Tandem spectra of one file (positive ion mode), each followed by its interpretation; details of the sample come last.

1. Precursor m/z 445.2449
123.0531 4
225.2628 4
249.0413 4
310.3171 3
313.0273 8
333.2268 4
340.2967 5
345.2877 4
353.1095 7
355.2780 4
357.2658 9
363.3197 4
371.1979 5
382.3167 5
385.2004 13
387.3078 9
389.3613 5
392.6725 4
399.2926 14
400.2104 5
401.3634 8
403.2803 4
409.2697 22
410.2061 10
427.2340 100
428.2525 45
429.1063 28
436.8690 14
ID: Precursor loses H2O to 427.2340, HCl to 409.2697. No formula scored well. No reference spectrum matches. RT = 290 s

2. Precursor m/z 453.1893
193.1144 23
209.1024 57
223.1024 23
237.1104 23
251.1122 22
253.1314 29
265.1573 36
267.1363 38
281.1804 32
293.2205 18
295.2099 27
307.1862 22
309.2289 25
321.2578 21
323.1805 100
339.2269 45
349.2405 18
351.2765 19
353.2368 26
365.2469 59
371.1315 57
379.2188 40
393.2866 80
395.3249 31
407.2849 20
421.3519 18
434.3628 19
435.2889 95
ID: Best ion formula, uncertain: C26H29O7+. RT = 167 s

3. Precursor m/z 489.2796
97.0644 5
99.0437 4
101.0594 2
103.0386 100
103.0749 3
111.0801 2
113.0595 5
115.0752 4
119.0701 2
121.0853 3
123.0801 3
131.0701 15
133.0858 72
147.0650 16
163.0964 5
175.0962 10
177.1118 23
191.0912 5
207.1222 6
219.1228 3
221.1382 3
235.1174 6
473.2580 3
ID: Small ions: 163.0964 C7H15O4+, 147.0650 C6H11O4+, 133.0858 C6H13O3+, 131.0701 C6H11O3+, 103.0386 C4H7O3+. Possible markers: 133.0858 (polyethylene glycol unit). No formula scored well. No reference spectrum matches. RT = 136 s

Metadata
Organism: Homo sapiens
Acquired on: LTQ Velos ETD
Preparation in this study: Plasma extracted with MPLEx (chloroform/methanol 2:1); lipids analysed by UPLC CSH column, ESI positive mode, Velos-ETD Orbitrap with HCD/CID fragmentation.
Material: blood plasma
Method: LC-MS/MS lipidomics, positive mode
Study: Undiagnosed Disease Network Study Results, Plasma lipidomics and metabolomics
